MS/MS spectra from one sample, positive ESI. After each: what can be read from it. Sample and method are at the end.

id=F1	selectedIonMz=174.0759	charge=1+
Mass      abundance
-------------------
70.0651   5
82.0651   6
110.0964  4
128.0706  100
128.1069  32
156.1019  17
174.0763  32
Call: Ion C7H12NO4+, likely [M+H]+ of C7H11NO4; structure open. tR 2.5 min.
Peak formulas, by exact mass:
  m/z 174.0763 C7H12NO4+ precursor
  m/z 128.0706 C6H10NO2+ loss of CH2O2
  m/z 82.0651 C5H8N+ loss of C2H4O4
  m/z 70.0651 C4H8N+

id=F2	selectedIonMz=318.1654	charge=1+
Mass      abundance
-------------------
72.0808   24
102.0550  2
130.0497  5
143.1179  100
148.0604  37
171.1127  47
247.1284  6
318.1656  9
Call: Tentatively Ala-Val-Glu, CC(N)C(=O)NC(C(=O)NC(CCC(=O)O)C(=O)O)C(C)C or a related isomer (C13H23N3O6, [M+H]+). Class: Polypeptides. tR 5.4 min.
Structure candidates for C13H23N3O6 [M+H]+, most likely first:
  29% Ala-Val-Glu, CC(N)C(=O)NC(C(=O)NC(CCC(=O)O)C(=O)O)C(C)C
  71% none of these
Peak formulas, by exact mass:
  m/z 318.1656 C13H24N3O6+ precursor
  m/z 247.1284 C10H19N2O5+ loss of C3H5NO
  m/z 171.1127 C8H15N2O2+
  m/z 148.0604 C5H10NO4+
  m/z 143.1179 C7H15N2O+
  m/z 130.0497 C5H8NO3+
  m/z 72.0808 C4H10N+

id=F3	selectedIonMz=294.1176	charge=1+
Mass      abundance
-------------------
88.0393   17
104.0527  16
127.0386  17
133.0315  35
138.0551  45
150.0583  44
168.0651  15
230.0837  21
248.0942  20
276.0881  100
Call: Ion formula C11H20NO8+; adduct and structure open. A better scan would help confirm this. Some main peaks are unassigned, so the spectrum may be mixed. tR 2.9 min.

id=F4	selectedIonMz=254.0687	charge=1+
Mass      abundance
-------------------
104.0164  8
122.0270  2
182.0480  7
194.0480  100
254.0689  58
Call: Ranked ion formulas (unconfirmed): C8H16NO6S+ (75% of fragment height); C11H13ClN3O2+ (62% of fragment height). Top candidate: [M+H]+ of C8H15NO6S. Under C8H16NO6S+: fragment formulas: 194.0480 C6H12NO4S+, 182.0480 C5H12NO4S+, 104.0164 C3H6NOS+. Neutral losses: C2H4O2 to 194.0480. tR 2.0 min.

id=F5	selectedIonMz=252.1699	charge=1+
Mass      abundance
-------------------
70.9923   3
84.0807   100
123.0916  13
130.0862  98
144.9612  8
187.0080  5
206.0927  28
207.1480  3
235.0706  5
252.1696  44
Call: Ion C13H22N3O2+, likely [M]+ of C13H22N3O2; structure open. Class: Carboxylic acids and derivatives. tR 3.0 min.
Structure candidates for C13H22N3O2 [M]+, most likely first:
  20% CN(C)c1cc[n+](CCCCC(N)C(=O)O)cc1 (in silico)
  80% none of these
Peak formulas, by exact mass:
  m/z 252.1696 C13H22N3O2+ precursor
  m/z 130.0862 C6H12NO2+
  m/z 123.0916 C7H11N2+
  m/z 84.0807 C5H10N+

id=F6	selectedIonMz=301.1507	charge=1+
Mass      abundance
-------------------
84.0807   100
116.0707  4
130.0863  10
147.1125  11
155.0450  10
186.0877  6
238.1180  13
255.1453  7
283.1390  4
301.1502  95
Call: Ion C12H21N4O5+, likely [M+H]+ of C12H20N4O5; structure open. tR 2.2 min.
Structure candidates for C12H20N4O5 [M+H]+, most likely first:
  12% NC(CCCCNC(=O)CCC1NC(=O)NC1=O)C(=O)O (in silico)
  88% none of these
Peak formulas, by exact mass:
  m/z 301.1502 C12H21N4O5+ precursor
  m/z 283.1390 C12H19N4O4+ loss of H2O
  m/z 255.1453 C11H19N4O3+ loss of CH2O2
  m/z 238.1180 C11H16N3O3+ loss of CH5NO2
  m/z 186.0877 C7H12N3O3+
  m/z 155.0450 C6H7N2O3+
  m/z 147.1125 C6H15N2O2+
  m/z 130.0863 C6H12NO2+
  m/z 116.0707 C5H10NO2+
  m/z 84.0807 C5H10N+

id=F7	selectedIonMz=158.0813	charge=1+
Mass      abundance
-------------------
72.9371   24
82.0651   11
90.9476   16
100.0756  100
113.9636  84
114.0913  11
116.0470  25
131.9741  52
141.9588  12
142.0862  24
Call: Ion C7H12NO3+, likely [M+H]+ of C7H11NO3; structure open. Some main peaks are unassigned, so the spectrum may be mixed. tR 2.0 min.

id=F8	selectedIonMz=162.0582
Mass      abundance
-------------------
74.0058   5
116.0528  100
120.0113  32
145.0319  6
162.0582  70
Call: Tentatively S-allyl-L-cysteine, C=CCSCC(N)C(=O)O (C6H11NO2S, [M+H]+). Class: Carboxylic acids and derivatives. tR 2.9 min.
Structure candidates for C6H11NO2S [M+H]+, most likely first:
  58% S-allyl-L-cysteine, C=CCSCC(N)C(=O)O
  5% 6-methylthiomorpholine-3-carboxylic acid, CC1CNC(C(=O)O)CS1
  3% 5-methylthiomorpholine-3-carboxylic acid, CC1CSCC(C(=O)O)N1
  34% none of these
Peak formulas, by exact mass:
  m/z 162.0582 C6H12NO2S+ precursor
  m/z 145.0319 C6H9O2S+ loss of NH3
  m/z 120.0113 C3H6NO2S+ loss of C3H6
  m/z 116.0528 C5H10NS+ loss of CH2O2
  m/z 74.0058 C2H4NS+ loss of C4H8O2

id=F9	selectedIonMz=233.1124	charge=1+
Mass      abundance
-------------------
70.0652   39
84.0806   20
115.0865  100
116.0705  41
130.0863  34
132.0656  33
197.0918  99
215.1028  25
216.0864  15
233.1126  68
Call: Tentatively N2-Succinyl-ornithine, NCCCC(NC(=O)CCC(=O)O)C(=O)O (C9H16N2O5, [M+H]+). Class: Carboxylic acids and derivatives. tR 1.9 min.
Structure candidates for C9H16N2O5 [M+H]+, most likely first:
  63% N2-Succinyl-ornithine, NCCCC(NC(=O)CCC(=O)O)C(=O)O
  37% none of these
Peak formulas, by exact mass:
  m/z 233.1126 C9H17N2O5+ precursor
  m/z 216.0864 C9H14NO5+ loss of NH3
  m/z 215.1028 C9H15N2O4+ loss of H2O
  m/z 197.0918 C9H13N2O3+ loss of 2 H2O
  m/z 132.0656 C5H10NO3+
  m/z 130.0863 C6H12NO2+
  m/z 116.0705 C5H10NO2+
  m/z 115.0865 C5H11N2O+
  m/z 84.0806 C5H10N+
  m/z 70.0652 C4H8N+

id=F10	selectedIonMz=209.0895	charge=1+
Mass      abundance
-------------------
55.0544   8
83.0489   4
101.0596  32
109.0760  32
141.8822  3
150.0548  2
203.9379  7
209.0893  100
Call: Best ion formula, uncertain: C8H14N2NaO3+. Another ion of the same compound would help confirm this. tR 4.8 min.
Peak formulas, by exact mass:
  m/z 209.0893 C8H14N2NaO3+ precursor
  m/z 150.0548 C8H8NO2+ loss of H6NNaO
  m/z 109.0760 C6H9N2+
  m/z 101.0596 C5H9O2+
  m/z 83.0489 C5H7O+
  m/z 55.0544 C4H7+

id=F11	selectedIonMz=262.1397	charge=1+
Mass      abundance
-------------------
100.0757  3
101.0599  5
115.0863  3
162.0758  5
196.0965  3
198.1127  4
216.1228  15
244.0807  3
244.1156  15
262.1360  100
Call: Small ions: 115.0863 C5H11N2O+, 101.0599 C5H9O2+, 100.0757 C5H10NO+. tR 2.4 min.

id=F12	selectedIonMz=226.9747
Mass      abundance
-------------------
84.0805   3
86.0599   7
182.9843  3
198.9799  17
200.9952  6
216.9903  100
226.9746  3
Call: Neutral losses: CO to 198.9799. tR 5.5 min.

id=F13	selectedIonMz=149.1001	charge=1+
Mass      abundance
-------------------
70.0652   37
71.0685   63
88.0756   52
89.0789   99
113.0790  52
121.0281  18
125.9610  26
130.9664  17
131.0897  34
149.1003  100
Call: Best ion formula, uncertain: C6H14NO3+. The selected precursor is its M+1 isotope peak. tR 1.9 min.

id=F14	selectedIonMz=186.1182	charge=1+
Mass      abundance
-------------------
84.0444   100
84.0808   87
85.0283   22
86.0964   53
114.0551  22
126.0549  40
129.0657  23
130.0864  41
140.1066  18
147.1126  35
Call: Unassigned. tR 3.3 min.

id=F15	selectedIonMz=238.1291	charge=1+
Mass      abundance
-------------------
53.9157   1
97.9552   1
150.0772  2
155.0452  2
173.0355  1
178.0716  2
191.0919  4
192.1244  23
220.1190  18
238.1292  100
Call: Ranked ion formulas (unconfirmed): C10H16N5O2+ (75% of fragment height). Top candidate: [M+H]+ of C10H15N5O2. Under C10H16N5O2+: main product ions: 220.1190 C10H14N5O+, 192.1244 C9H14N5+, 191.0919 C9H11N4O+, 178.0716 C7H8N5O+, 150.0772 C6H8N5+. Neutral losses: H2O to 220.1190, CH2O2 to 192.1244. tR 3.6 min.

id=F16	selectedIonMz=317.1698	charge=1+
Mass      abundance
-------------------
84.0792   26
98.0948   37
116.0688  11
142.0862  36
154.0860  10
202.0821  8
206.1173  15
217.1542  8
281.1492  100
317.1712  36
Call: Neutral losses: 2 H2O to 281.1492. Small ions: 154.0860 C8H12NO2+, 142.0862 C7H12NO2+. tR 2.6 min.

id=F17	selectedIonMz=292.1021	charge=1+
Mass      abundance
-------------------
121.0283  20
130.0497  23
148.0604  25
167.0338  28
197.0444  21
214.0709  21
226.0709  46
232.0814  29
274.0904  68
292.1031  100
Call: Ion formula C11H18NO8+; adduct and structure open. tR 1.7 min.
Structure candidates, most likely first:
  8% N-acetylneuraminate, CC(=O)NC1C(O)CC(O)(C(=O)O)OC1C(O)C(O)CO as [M+H-H2O]+
  6% N-acetyl-2,7-anhydro-alpha-neuraminic acid, CC(=O)NC1C(O)CC2(C(=O)O)OC(C(O)CO)C1O2 as [M+H]+
  86% none of these
Peak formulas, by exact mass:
  m/z 292.1031 C11H18NO8+ precursor
  m/z 232.0814 C9H14NO6+ loss of C2H4O2
  m/z 226.0709 C10H12NO5+ loss of CH6O3
  m/z 214.0709 C9H12NO5+ loss of C2H6O3
  m/z 197.0444 C9H9O5+ loss of C2H9NO3
  m/z 167.0338 C8H7O4+
  m/z 148.0604 C5H10NO4+
  m/z 130.0497 C5H8NO3+
  m/z 121.0283 C7H5O2+

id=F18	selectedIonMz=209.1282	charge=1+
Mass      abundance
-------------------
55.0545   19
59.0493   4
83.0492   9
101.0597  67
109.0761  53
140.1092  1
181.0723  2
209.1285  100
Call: Best ion formula, uncertain: C11H17N2O2+. tR 4.7 min.
Peak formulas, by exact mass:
  m/z 209.1285 C11H17N2O2+ precursor
  m/z 109.0761 C6H9N2+
  m/z 101.0597 C5H9O2+
  m/z 83.0492 C5H7O+
  m/z 59.0493 C3H7O+
  m/z 55.0545 C4H7+

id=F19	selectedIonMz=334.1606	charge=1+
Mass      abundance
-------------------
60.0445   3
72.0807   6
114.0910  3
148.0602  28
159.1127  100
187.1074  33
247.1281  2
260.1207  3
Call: Tentatively Ser-Val-Glu, CC(C)C(NC(=O)C(N)CO)C(=O)NC(CCC(=O)O)C(=O)O or a related isomer (C13H23N3O7, [M+H]+). Class: Polypeptides. tR 4.8 min.
Structure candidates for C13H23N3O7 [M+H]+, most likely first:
  33% Ser-Val-Glu, CC(C)C(NC(=O)C(N)CO)C(=O)NC(CCC(=O)O)C(=O)O
  3% Val-Ser-Glu, CC(C)C(N)C(=O)NC(CO)C(=O)NC(CCC(=O)O)C(=O)O
  64% none of these
Peak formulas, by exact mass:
  m/z 187.1074 C8H15N2O3+
  m/z 159.1127 C7H15N2O2+
  m/z 148.0602 C5H10NO4+
  m/z 72.0807 C4H10N+

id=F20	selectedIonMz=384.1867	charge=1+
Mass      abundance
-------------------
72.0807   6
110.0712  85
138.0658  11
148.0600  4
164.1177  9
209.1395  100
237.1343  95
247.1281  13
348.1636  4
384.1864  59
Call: Tentatively CC(C)C(NC(=O)C(N)Cc1cnc[nH]1)C(=O)NC(CCC(=O)O)C(=O)O or a related isomer (C16H25N5O6, [M+H]+). Class: Polypeptides. tR 2.6 min.
Structure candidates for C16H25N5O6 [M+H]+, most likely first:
  41% CC(C)C(NC(=O)C(N)Cc1cnc[nH]1)C(=O)NC(CCC(=O)O)C(=O)O
  59% none of these
Peak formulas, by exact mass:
  m/z 384.1864 C16H26N5O6+ precursor
  m/z 247.1281 C10H19N2O5+
  m/z 237.1343 C11H17N4O2+
  m/z 209.1395 C10H17N4O+
  m/z 164.1177 C9H14N3+
  m/z 148.0600 C5H10NO4+
  m/z 138.0658 C6H8N3O+
  m/z 110.0712 C5H8N3+
  m/z 72.0807 C4H10N+

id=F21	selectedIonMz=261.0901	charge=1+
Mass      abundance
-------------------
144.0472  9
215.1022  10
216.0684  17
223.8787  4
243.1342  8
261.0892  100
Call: Ranked ion formulas (unconfirmed): C10H17N2O4S+ (69% of fragment height). Top candidate: [M+H]+ of C10H16N2O4S. Under C10H17N2O4S+: fragments: 216.0684 C9H14NO3S+, 215.1022 C9H15N2O4+, 144.0472 C6H10NOS+. Neutral losses: CH3NO to 216.0684. tR 2.4 min.

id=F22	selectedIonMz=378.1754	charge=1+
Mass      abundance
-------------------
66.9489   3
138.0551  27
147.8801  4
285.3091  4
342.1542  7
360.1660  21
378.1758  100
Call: Neutral losses: H2O to 360.1660, 2 H2O to 342.1542. Small ions: 138.0551 C7H8NO2+. tR 2.0 min.

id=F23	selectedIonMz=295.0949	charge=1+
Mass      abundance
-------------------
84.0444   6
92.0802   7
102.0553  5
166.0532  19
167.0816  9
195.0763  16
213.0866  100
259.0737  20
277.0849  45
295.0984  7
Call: Tentatively C[S+]([O-])CCC(NC(=O)C(N)CCC(=O)O)C(=O)O or a related isomer (C10H18N2O6S, [M+H]+). Class: Carboxylic acids and derivatives. tR 2.0 min.
Structure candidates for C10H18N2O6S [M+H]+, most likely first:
  39% C[S+]([O-])CCC(NC(=O)C(N)CCC(=O)O)C(=O)O
  61% none of these
Peak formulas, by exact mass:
  m/z 295.0984 C10H19N2O6S+ precursor
  m/z 277.0849 C10H17N2O5S+ loss of H2O
  m/z 259.0737 C10H15N2O4S+ loss of 2 H2O
  m/z 213.0866 C9H13N2O4+ loss of CH6O2S
  m/z 195.0763 C9H11N2O3+
  m/z 167.0816 C8H11N2O2+
  m/z 166.0532 C5H12NO3S+
  m/z 102.0553 C4H8NO2+
  m/z 84.0444 C4H6NO+

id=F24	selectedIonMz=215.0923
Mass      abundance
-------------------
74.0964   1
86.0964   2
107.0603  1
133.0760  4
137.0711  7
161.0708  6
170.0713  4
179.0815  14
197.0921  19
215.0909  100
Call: Neutral losses: CH3NO to 170.0713. Small ions: 170.0713 C10H8N3+, 137.0711 C7H9N2O+, 133.0760 C8H9N2+, 107.0603 C6H7N2+. tR 4.5 min.

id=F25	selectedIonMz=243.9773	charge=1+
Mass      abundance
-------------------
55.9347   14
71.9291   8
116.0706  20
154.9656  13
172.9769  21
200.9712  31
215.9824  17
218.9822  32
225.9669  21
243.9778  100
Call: Reads as inorganic or metal-containing ion. tR 5.5 min.

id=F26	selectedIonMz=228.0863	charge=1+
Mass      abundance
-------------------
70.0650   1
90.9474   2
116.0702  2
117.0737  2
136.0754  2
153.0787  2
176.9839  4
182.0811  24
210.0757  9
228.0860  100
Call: Ion C10H14NO5+, likely [M+H]+ of C10H13NO5; structure open. Class: Carboxylic acids and derivatives. tR 3.9 min.
Peak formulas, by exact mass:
  m/z 228.0860 C10H14NO5+ precursor
  m/z 210.0757 C10H12NO4+ loss of H2O
  m/z 182.0811 C9H12NO3+ loss of CH2O2
  m/z 136.0754 C8H10NO+ loss of C2H4O4
  m/z 116.0702 C5H10NO2+
  m/z 70.0650 C4H8N+

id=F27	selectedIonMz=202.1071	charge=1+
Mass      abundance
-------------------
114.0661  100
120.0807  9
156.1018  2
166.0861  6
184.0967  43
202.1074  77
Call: Ion C9H16NO4+, likely [M+H]+ of C9H15NO4; structure open. tR 2.1 min.

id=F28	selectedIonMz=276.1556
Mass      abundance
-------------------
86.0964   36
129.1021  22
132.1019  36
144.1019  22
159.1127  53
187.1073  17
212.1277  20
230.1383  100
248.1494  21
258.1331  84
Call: Best ion formula, uncertain: C11H22N3O5+. tR 5.5 min.

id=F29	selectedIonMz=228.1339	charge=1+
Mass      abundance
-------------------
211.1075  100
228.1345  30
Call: Ion C10H18N3O3+, likely [M+H]+ of C10H17N3O3; structure open. tR 2.2 min.
Peak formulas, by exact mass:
  m/z 228.1345 C10H18N3O3+ precursor
  m/z 211.1075 C10H15N2O3+ loss of NH3

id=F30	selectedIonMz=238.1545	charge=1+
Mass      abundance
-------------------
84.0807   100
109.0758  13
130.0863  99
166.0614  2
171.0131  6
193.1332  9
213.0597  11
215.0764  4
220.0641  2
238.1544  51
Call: Tentatively 2-amino-6-(pyridin-2-ylmethylamino)hexanoic acid, NC(CCCCNCc1ccccn1)C(=O)O (C12H19N3O2, [M+H]+). Class: Carboxylic acids and derivatives. tR 2.1 min.
Structure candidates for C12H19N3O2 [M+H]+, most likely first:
  68% 2-amino-6-(pyridin-2-ylmethylamino)hexanoic acid, NC(CCCCNCc1ccccn1)C(=O)O
  32% none of these
Peak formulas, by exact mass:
  m/z 238.1544 C12H20N3O2+ precursor
  m/z 193.1332 C11H17N2O+ loss of CH3NO
  m/z 130.0863 C6H12NO2+
  m/z 109.0758 C6H9N2+
  m/z 84.0807 C5H10N+

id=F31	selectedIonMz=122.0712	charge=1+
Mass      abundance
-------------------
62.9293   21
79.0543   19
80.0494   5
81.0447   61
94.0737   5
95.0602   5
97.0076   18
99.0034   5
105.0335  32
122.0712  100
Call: Ion formula C6H8N3+; adduct and structure open. tR 2.1 min.

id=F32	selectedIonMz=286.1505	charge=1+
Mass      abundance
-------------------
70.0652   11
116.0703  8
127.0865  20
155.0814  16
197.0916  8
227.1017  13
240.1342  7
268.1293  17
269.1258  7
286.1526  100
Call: Small ions: 155.0814 C7H11N2O2+, 127.0865 C6H11N2O+, 116.0703 C5H10NO2+, 70.0652 C4H8N+. Possible markers: 70.0652 (proline immonium). tR 2.6 min.

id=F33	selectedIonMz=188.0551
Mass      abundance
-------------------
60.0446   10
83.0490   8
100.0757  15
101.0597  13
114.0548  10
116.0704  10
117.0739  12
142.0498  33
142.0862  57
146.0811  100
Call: Best ion formula, uncertain: C7H10NO5+. Some main peaks are unassigned, so the spectrum may be mixed. tR 2.9 min.

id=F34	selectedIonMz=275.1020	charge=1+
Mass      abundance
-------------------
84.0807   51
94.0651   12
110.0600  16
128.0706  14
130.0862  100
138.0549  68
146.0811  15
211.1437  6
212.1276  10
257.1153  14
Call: Best ion formula, uncertain: C14H15N2O4+. A better scan would help confirm this. tR 1.9 min.
Peak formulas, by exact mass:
  m/z 138.0549 C7H8NO2+
  m/z 128.0706 C6H10NO2+
  m/z 110.0600 C6H8NO+
  m/z 94.0651 C6H8N+
  m/z 84.0807 C5H10N+

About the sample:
Sample origin: Homo sapiens
Sample metadata: method: LC-MS/MS positive, data-dependent MS2 setting IE0; material: stool; treatment: omnivore diet; extract: wet
Data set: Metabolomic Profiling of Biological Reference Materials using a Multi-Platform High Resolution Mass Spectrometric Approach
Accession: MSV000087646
